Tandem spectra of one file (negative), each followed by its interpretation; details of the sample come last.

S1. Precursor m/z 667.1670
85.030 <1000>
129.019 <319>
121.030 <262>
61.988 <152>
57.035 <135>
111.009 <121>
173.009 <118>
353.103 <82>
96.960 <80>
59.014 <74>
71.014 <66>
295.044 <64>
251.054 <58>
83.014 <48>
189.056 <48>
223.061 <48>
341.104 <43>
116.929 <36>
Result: Best ion formula, uncertain: C33H31O15-. CE 27.5.
Peaks: 57.035 C3H5O-; 59.014 C2H3O2-; 71.014 C3H3O2-; 83.014 C4H3O2-; 85.030 C4H5O2-; 111.009 C5H3O3-; 121.030 C7H5O2-; 129.019 C5H5O4-; 173.009 C6H5O6-; 189.056 C11H9O3-; 223.061 C11H11O5-; 341.104 C19H17O6-; 353.103 C20H17O6-

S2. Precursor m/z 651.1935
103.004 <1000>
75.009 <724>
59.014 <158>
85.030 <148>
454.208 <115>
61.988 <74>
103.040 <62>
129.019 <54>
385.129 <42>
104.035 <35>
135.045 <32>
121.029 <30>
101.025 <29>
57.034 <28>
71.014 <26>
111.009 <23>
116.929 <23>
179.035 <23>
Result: C30H35O16-; most likely C30H36O16 as [M-H]-. No structure assigned. CE 27.5.
Peaks: 59.014 C2H3O2-; 75.009 C2H3O3-; 85.030 C4H5O2-; 103.004 C3H3O4-; 103.040 C4H7O3-; 129.019 C5H5O4-; 385.129 C21H21O7-

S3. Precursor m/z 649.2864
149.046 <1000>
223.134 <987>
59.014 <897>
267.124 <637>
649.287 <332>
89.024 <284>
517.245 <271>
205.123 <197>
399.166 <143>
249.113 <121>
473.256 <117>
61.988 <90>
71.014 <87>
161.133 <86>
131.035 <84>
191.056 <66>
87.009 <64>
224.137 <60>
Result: Best ion formula, uncertain: C33H45O13-. CE 27.5.
Peaks: 59.014 C2H3O2-; 71.014 C3H3O2-; 87.009 C3H3O3-; 89.024 C3H5O3-; 131.035 C5H7O4-; 149.046 C5H9O5-; 161.133 C12H17-; 191.056 C7H11O6-; 205.123 C13H17O2-; 223.134 C13H19O3-; 249.113 C14H17O4-; 267.124 C14H19O5-; 399.166 C19H27O9-; 473.256 C27H37O7- loss of C6H8O6; 517.245 C28H37O9- loss of C5H8O4; 649.287 precursor

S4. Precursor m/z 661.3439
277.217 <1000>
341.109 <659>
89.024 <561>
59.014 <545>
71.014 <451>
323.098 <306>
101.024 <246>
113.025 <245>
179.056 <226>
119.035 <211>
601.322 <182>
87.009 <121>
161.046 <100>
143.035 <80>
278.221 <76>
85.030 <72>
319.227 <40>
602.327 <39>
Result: C32H53O14-; most likely C30H50O12 as [M+CH3COO]-. No structure assigned. CE 27.5.
Possible structures for C30H50O12 [M+CH3COO]- (probability): CCC=CCC=CCC=CCCCCCCCC(=O)OCC1OC(OC2(CO)OC(CO)C(O)C2O)C(O)C(O)C1O 20%; CCC=CCC=CCC=CCCCCCCCC(=O)OCC1OC(OC2OC(CO)C(O)C(O)C2O)C(O)C(O)C1O (in silico) 4%; CCC=CCC=CCC=CCCCCCCCC(=O)OCC1(OC2OC(CO)C(O)C(O)C2O)OC(CO)C(O)C1O 3%; other 73%
Peaks: 59.014 C2H3O2-; 71.014 C3H3O2-; 85.030 C4H5O2-; 87.009 C3H3O3-; 89.024 C3H5O3-; 101.024 C4H5O3-; 113.025 C5H5O3-; 119.035 C4H7O4-; 143.035 C6H7O4-; 161.046 C6H9O5-; 179.056 C6H11O6-; 277.217 C18H29O2-; 323.098 C12H19O10-; 341.109 C12H21O11-

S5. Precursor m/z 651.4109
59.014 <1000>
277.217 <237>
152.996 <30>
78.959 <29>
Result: Best ion formula, uncertain: C36H59O10-. CE 27.5.
Peaks: 59.014 C2H3O2-

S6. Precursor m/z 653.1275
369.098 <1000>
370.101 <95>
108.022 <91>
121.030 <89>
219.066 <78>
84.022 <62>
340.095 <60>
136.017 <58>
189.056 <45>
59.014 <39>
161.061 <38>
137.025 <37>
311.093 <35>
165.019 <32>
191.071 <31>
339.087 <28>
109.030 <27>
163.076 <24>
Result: Best ion formula, uncertain: C29H30ClO15-. CE 27.5.
Peaks: 121.030 C7H5O2-; 189.056 C11H9O3-; 219.066 C12H11O4-; 369.098 C14H22ClO9-

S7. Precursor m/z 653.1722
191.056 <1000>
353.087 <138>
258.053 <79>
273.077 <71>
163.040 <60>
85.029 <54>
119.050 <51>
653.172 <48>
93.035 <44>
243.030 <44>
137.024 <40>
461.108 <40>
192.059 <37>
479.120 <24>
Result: C29H33O17-; most likely C29H34O17 as [M-H]-. No structure assigned. CE 27.5.
Peaks: 85.029 C4H5O2-; 93.035 C6H5O-; 119.050 C8H7O-; 137.024 C7H5O3-; 163.040 C9H7O3-; 191.056 C7H11O6-; 243.030 C13H7O5-; 273.077 C15H13O5-; 653.172 precursor

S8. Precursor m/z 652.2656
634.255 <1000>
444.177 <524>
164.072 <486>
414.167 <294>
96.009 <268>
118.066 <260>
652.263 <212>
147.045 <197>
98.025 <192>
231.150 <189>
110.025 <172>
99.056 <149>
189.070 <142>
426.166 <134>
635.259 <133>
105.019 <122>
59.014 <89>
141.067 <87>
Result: Neutral losses: H2O to 634.255. Fragments with one fitting formula: 141.067 C6H9N2O2-, 118.066 C8H8N-, 110.025 C5H4NO2-, 105.019 C3H5O4-, 99.056 C4H7N2O-, 98.025 C4H4NO2-, 96.009 C4H2NO2-, 59.014 C2H3O2-. Formula: undetermined. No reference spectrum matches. CE 27.5.

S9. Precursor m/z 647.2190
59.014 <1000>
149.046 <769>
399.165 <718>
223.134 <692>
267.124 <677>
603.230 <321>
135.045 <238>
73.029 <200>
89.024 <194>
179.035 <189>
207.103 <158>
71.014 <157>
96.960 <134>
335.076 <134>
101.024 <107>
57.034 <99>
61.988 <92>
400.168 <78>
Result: Best ion formula, uncertain: C28H39O17-. CE 27.5.
Peaks: 57.034 C3H5O-; 59.014 C2H3O2-; 71.014 C3H3O2-; 73.029 C3H5O2-; 89.024 C3H5O3-; 101.024 C4H5O3-; 135.045 C8H7O2-; 149.046 C5H9O5-; 179.035 C9H7O4-; 207.103 C12H15O3-; 223.134 C13H19O3-; 267.124 C14H19O5-; 603.230 C27H39O15- loss of CO2

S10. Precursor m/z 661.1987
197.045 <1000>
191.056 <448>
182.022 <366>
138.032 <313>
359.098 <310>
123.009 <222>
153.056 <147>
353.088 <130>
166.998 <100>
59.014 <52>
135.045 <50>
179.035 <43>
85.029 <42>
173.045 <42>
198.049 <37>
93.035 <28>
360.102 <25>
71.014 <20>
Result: Fragments with one fitting formula: 153.056 C8H9O3-, 59.014 C2H3O2-. Candidate ion formulas, none certain: C22H38N4O17P- (98% of fragment height). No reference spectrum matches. CE 27.5.

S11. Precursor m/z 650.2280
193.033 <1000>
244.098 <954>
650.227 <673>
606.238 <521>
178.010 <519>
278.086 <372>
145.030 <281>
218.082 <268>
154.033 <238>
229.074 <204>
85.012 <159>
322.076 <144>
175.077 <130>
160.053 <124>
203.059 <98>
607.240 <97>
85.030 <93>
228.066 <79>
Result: Neutral losses: CO2 to 606.238. Fragments with one fitting formula: 85.030 C4H5O2-. Formula: undetermined. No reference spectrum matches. CE 27.5.

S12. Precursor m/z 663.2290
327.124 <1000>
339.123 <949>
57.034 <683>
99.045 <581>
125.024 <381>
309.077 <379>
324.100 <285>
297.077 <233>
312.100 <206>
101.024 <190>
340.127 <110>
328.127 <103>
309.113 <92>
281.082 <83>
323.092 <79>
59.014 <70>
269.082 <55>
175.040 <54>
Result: Neutral losses: C12H20O10 to 339.123. Fragments with one fitting formula: 125.024 C6H5O3-, 101.024 C4H5O3-, 99.045 C5H7O2-, 59.014 C2H3O2-, 57.034 C3H5O-. Formula: undetermined. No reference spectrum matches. CE 27.5.

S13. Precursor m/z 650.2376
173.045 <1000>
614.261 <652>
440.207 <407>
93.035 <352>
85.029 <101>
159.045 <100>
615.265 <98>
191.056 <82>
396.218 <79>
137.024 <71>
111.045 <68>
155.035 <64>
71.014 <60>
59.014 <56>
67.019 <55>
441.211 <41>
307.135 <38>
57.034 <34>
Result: Neutral losses: HCl to 614.261. Fragments with one fitting formula: 137.024 C7H5O3-, 111.045 C6H7O2-, 93.035 C6H5O-, 85.029 C4H5O2-, 71.014 C3H3O2-, 67.019 C4H3O-, 59.014 C2H3O2-. Formula: undetermined. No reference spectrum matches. CE 27.5.

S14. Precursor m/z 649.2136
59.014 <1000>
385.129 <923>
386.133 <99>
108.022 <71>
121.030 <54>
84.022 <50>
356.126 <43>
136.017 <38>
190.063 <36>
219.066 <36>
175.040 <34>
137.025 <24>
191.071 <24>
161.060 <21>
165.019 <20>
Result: Best ion formula, uncertain: C31H37O15-. CE 27.5.
Peaks: 59.014 C2H3O2-; 121.030 C7H5O2-; 385.129 C21H21O7-

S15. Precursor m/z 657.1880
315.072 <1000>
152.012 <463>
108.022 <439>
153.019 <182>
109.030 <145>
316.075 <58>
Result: Candidate ion formulas, none certain: C25H37O20- (95% of fragment height). If C25H37O20-: fragment formulas: 315.072 C13H15O9-, 153.019 C7H5O4-, 109.030 C6H5O2-. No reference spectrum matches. CE 27.5.

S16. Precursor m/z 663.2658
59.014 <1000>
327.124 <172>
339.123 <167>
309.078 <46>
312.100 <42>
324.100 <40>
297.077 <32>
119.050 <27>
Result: Best ion formula, uncertain: C33H43O14-. CE 27.5.
Peaks: 59.014 C2H3O2-; 309.078 C18H13O5-; 327.124 C19H19O5-

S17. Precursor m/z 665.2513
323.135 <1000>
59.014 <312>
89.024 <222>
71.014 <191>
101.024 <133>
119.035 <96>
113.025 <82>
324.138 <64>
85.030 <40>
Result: Candidate ion formulas, none certain: C25H45O20- (100% of fragment height); C38H37N2O9- (100% of fragment height). If C25H45O20-: assigned ions: 323.135 C13H23O9-, 119.035 C4H7O4-, 113.025 C5H5O3-, 101.024 C4H5O3-, 89.024 C3H5O3-, 85.030 C4H5O2-, 71.014 C3H3O2-, 59.014 C2H3O2-. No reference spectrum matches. CE 27.5.

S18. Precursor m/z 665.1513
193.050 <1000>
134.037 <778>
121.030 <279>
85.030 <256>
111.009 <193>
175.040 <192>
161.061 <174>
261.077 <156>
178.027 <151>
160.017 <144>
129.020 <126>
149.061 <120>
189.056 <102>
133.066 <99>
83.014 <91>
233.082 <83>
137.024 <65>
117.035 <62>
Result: Best ion formula, uncertain: C33H29O15-. CE 27.5.
Peaks: 83.014 C4H3O2-; 85.030 C4H5O2-; 111.009 C5H3O3-; 117.035 C8H5O-; 121.030 C7H5O2-; 129.020 C5H5O4-; 133.066 C9H9O-; 134.037 C8H6O2-•; 137.024 C7H5O3-; 149.061 C9H9O2-; 161.061 C10H9O2-; 175.040 C10H7O3-; 178.027 C9H6O4-•; 189.056 C11H9O3-; 193.050 C10H9O4-; 233.082 C13H13O4-; 261.077 C14H13O5-

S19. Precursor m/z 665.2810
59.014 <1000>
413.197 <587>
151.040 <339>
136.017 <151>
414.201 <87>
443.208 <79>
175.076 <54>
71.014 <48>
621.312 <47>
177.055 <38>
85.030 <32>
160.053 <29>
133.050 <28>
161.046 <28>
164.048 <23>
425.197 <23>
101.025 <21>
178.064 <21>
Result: Best ion formula, uncertain: C33H45O14-. CE 27.5.
Peaks: 59.014 C2H3O2-; 71.014 C3H3O2-; 136.017 C7H4O3-•; 151.040 C8H7O3-; 175.076 C11H11O2-; 413.197 C24H29O6-; 443.208 C25H31O7-

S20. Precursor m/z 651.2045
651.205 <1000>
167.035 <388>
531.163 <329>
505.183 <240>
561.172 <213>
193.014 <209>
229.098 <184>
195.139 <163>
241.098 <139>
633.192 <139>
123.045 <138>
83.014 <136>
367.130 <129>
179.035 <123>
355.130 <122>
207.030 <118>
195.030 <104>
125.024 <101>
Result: Candidate ion formulas, none certain: C29H35N2O15- (91% of fragment height). If right, neutral C29H36N2O15, [M-H]-. If C29H35N2O15-: fragments: 531.163 C25H27N2O11-, 505.183 C24H29N2O10-, 367.130 C20H19N2O5-, 355.130 C19H19N2O5-, 241.098 C14H13N2O2-, 229.098 C13H13N2O2-, 207.030 C10H7O5-, 195.139 C12H19O2-, 195.030 C9H7O5-, 193.014 C9H5O5-, 179.035 C9H7O4-, 167.035 C8H7O4-, 125.024 C6H5O3-, 123.045 C7H7O2-, 83.014 C4H3O2-. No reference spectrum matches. CE 27.5.

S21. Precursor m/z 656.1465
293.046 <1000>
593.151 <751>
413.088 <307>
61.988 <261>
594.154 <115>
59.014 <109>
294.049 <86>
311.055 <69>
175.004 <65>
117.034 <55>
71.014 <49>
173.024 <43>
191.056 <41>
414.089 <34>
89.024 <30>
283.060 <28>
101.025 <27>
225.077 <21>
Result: Fragments with one fitting formula: 117.034 C8H5O-, 59.014 C2H3O2-. Formula: undetermined. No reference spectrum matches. CE 27.5.

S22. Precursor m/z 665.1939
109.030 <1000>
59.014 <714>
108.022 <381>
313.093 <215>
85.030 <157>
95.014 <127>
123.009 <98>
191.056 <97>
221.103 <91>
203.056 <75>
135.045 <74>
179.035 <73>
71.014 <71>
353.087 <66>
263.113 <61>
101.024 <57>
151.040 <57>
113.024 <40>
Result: Best ion formula, uncertain: C27H37O19-. CE 27.5.
Peaks: 59.014 C2H3O2-; 71.014 C3H3O2-; 85.030 C4H5O2-; 95.014 C5H3O2-; 101.024 C4H5O3-; 108.022 C6H4O2-•; 109.030 C6H5O2-; 113.024 C5H5O3-; 135.045 C8H7O2-; 151.040 C8H7O3-; 179.035 C9H7O4-; 191.056 C7H11O6-; 203.056 C8H11O6-; 221.103 C9H17O6-; 263.113 C11H19O7-; 313.093 C14H17O8-

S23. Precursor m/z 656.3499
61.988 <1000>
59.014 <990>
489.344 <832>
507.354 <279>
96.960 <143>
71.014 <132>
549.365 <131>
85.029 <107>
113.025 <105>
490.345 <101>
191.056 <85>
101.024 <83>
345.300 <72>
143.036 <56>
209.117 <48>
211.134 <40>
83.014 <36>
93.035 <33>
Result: Fragments with one fitting formula: 143.036 C6H7O4-, 113.025 C5H5O3-, 101.024 C4H5O3-, 85.029 C4H5O2-, 71.014 C3H3O2-, 59.014 C2H3O2-. Formula: undetermined. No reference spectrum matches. CE 27.5.

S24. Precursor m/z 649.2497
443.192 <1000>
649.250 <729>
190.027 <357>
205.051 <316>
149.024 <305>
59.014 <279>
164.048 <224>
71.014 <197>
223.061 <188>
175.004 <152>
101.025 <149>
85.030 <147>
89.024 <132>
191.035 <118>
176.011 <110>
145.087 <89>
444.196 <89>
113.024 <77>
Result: Fragments with one fitting formula: 149.024 C8H5O3-, 145.087 C7H13O3-, 113.024 C5H5O3-, 101.025 C4H5O3-, 89.024 C3H5O3-, 85.030 C4H5O2-, 71.014 C3H3O2-, 59.014 C2H3O2-. Formula: undetermined. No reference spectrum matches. CE 27.5.

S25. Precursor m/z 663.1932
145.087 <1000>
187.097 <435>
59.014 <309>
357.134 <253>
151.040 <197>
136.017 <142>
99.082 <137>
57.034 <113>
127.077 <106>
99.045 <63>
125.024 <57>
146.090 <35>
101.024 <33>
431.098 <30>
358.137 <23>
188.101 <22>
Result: Fragments with one fitting formula: 151.040 C8H7O3-, 145.087 C7H13O3-, 127.077 C7H11O2-, 125.024 C6H5O3-, 99.082 C6H11O-, 99.045 C5H7O2-, 59.014 C2H3O2-, 57.034 C3H5O-. Formula: undetermined. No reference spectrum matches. CE 27.5.

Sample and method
Source given for the study: Zanthoxylum armatum
Instrument: Q Exactive
Project: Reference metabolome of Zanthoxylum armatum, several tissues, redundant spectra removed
